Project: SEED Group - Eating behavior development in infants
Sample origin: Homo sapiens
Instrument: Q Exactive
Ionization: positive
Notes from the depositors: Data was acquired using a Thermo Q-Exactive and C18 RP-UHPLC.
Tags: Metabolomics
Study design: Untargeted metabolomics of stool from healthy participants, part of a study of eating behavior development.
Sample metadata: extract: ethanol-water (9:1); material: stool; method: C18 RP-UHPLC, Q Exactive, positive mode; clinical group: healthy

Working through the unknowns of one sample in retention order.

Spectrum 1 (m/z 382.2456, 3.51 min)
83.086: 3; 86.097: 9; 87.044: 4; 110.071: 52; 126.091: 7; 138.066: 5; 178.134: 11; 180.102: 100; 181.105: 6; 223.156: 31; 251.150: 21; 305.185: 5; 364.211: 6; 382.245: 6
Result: Tentative composition C18H32N5O4+. This scan alone may not settle the call. Estimated probability 0.67.
Peak formulas, by exact mass: 382.245 precursor; 305.185 C17H25N2O3+; 251.150 C12H19N4O2+; 223.156 C11H19N4O+; 180.102 C10H14NO2+; 178.134 C10H16N3+; 138.066 C6H8N3O+; 126.091 C7H12NO+; 110.071 C5H8N3+; 87.044 C4H7O2+; 86.097 C5H12N+
Structure candidates for C18H31N5O4 [M+H]+, most likely first: CC(C)CC(NC(=O)C(CC(C)C)NC(=O)C(N)Cc1cnc[nH]1)C(=O)O, p=0.10; CCC(C)C(NC(=O)C(CC(C)C)NC(=O)C(N)Cc1cnc[nH]1)C(=O)O, p=0.05; CCC(C)C(NC(=O)C(NC(=O)C(N)Cc1cnc[nH]1)C(C)CC)C(=O)O, p=0.05; CCC(C)C(NC(=O)C(N)Cc1cnc[nH]1)C(=O)NC(CC(C)C)C(=O)O, p=0.04; none of these, p=0.76

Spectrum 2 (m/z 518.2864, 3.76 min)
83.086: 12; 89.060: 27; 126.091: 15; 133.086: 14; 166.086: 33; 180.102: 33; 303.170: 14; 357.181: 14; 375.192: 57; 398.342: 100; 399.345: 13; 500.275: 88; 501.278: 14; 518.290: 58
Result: Precursor loses H2O to 500.275. Fragments with one fitting formula: 126.091 C7H12NO+, 89.060 C4H9O2+, 83.086 C6H11+. Often a marker: 89.060 (polyethylene glycol unit); isomers are possible.

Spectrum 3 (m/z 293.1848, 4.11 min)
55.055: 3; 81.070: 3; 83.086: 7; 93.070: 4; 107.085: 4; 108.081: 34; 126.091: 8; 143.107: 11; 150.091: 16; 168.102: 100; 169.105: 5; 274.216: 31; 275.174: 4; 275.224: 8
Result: Fragments with one fitting formula: 150.091 C9H12NO+, 143.107 C8H15O2+, 126.091 C7H12NO+, 108.081 C7H10N+, 83.086 C6H11+.

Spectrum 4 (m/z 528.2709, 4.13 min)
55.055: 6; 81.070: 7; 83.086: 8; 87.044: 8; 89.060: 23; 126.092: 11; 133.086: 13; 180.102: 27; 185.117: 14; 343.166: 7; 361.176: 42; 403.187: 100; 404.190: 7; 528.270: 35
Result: Fragments with one fitting formula: 126.092 C7H12NO+, 89.060 C4H9O2+, 87.044 C4H7O2+, 83.086 C6H11+, 81.070 C6H9+, 55.055 C4H7+. Often a marker: 89.060 (polyethylene glycol unit); isomers are possible. Ranked ion formulas (unconfirmed): C28H38N3O7+ 0.08.

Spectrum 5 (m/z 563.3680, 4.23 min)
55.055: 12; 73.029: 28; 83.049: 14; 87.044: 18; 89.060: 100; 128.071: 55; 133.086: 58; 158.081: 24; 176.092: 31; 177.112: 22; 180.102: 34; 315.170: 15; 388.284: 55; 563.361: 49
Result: Tentative composition C31H51N2O7+. This scan alone may not settle the call. Estimated probability 0.76.
Peak formulas, by exact mass: 388.284 C24H38NO3+; 315.170 C18H23N2O3+; 180.102 C10H14NO2+; 176.092 C7H14NO4+; 158.081 C7H12NO3+; 128.071 C6H10NO2+; 87.044 C4H7O2+; 83.049 C5H7O+; 73.029 C3H5O2+; 55.055 C4H7+

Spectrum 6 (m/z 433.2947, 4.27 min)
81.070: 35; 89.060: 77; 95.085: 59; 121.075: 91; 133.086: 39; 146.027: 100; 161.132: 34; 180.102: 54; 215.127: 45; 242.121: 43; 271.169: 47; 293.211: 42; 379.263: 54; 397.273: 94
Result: Ion formula C26H41O5+; adduct and structure open. This scan alone may not settle the call. Estimated probability 0.97.
Peak formulas, by exact mass: 397.273 C26H37O3+; 379.263 C26H35O2+; 293.211 C18H29O3+; 271.169 C18H23O2+; 215.127 C11H19O4+; 161.132 C12H17+; 95.085 C7H11+; 81.070 C6H9+

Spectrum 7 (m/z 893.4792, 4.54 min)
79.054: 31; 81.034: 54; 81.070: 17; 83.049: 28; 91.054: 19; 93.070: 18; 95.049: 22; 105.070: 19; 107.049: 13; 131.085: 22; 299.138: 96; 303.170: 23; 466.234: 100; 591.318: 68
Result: Fragments with one fitting formula: 131.085 C10H11+, 107.049 C7H7O+, 105.070 C8H9+, 95.049 C6H7O+, 93.070 C7H9+, 91.054 C7H7+, 83.049 C5H7O+, 81.070 C6H9+, 81.034 C5H5O+, 79.054 C6H7+. Often a marker: 91.054 (benzyl or tropylium); isomers are possible.

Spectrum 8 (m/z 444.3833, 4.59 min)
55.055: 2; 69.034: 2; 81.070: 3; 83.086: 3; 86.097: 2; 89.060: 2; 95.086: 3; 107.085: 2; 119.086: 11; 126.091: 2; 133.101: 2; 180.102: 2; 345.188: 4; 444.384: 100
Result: Tentative composition C29H50NO2+. Estimated probability 0.85.
Peak formulas, by exact mass: 444.384 precursor; 180.102 C10H14NO2+; 126.091 C7H12NO+; 119.086 C9H11+; 107.085 C8H11+; 95.086 C7H11+; 86.097 C5H12N+; 83.086 C6H11+; 81.070 C6H9+; 69.034 C4H5O+; 55.055 C4H7+

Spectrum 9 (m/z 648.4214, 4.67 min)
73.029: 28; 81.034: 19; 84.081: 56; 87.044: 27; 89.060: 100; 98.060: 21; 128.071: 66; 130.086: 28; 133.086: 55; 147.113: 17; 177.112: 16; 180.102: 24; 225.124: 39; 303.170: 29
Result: Fragments with one fitting formula: 147.113 C6H15N2O2+, 130.086 C6H12NO2+, 128.071 C6H10NO2+, 98.060 C5H8NO+, 89.060 C4H9O2+, 87.044 C4H7O2+, 84.081 C5H10N+, 81.034 C5H5O+, 73.029 C3H5O2+. Often a marker: 89.060 (polyethylene glycol unit), 84.081 (lysine or pipecolate immonium); isomers are possible. Ranked ion formulas (unconfirmed): C35H58N3O8+ 0.47.

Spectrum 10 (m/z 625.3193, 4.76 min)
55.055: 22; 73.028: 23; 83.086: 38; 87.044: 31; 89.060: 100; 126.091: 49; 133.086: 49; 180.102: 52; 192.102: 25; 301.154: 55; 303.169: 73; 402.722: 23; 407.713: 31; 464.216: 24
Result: Fragments with one fitting formula: 126.091 C7H12NO+, 89.060 C4H9O2+, 87.044 C4H7O2+, 83.086 C6H11+, 73.028 C3H5O2+, 55.055 C4H7+. Often a marker: 89.060 (polyethylene glycol unit); isomers are possible.

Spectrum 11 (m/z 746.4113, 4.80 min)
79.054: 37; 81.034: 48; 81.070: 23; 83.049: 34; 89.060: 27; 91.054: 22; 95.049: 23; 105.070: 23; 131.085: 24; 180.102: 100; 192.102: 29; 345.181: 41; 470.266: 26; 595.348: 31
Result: Tentative composition C40H60NO12+. Estimated probability 0.68.
Peak formulas, by exact mass: 595.348 C32H51O10+; 470.266 C28H38O6+•; 192.102 C11H14NO2+; 180.102 C10H14NO2+; 131.085 C10H11+; 105.070 C8H9+; 95.049 C6H7O+; 91.054 C7H7+; 89.060 C4H9O2+; 83.049 C5H7O+; 81.070 C6H9+; 81.034 C5H5O+; 79.054 C6H7+

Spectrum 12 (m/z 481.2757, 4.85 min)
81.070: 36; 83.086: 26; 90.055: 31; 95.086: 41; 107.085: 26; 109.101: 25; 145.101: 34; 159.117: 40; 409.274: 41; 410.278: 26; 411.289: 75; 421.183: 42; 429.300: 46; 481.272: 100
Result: Fragments with one fitting formula: 159.117 C12H15+, 145.101 C11H13+, 109.101 C8H13+, 107.085 C8H11+, 95.086 C7H11+, 90.055 C3H8NO2+, 83.086 C6H11+, 81.070 C6H9+.

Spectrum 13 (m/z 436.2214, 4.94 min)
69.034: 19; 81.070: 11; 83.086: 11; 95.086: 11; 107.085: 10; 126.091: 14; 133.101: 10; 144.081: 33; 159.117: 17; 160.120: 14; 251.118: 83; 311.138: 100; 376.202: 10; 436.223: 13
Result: Fragments with one fitting formula: 159.117 C12H15+, 144.081 C10H10N+, 126.091 C7H12NO+, 107.085 C8H11+, 95.086 C7H11+, 83.086 C6H11+, 81.070 C6H9+, 69.034 C4H5O+.

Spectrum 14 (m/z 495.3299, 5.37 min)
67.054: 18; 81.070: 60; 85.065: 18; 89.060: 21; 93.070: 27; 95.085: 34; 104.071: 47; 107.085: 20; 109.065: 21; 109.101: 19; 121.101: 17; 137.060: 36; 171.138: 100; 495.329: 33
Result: Tentative composition C28H47O7+. This scan alone may not settle the call. Estimated probability 0.88.
Peak formulas, by exact mass: 495.329 precursor; 171.138 C10H19O2+; 137.060 C8H9O2+; 121.101 C9H13+; 109.101 C8H13+; 109.065 C7H9O+; 107.085 C8H11+; 95.085 C7H11+; 93.070 C7H9+; 85.065 C5H9O+; 81.070 C6H9+; 67.054 C5H7+

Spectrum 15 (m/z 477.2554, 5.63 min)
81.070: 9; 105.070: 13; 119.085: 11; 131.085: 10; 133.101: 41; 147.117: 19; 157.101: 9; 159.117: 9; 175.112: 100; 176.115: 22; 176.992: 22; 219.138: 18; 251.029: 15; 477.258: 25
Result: Fragments with one fitting formula: 159.117 C12H15+, 157.101 C12H13+, 147.117 C11H15+, 131.085 C10H11+, 119.085 C9H11+, 105.070 C8H9+, 81.070 C6H9+. Ranked ion formulas (unconfirmed): C20H37N4O9+ 0.21.
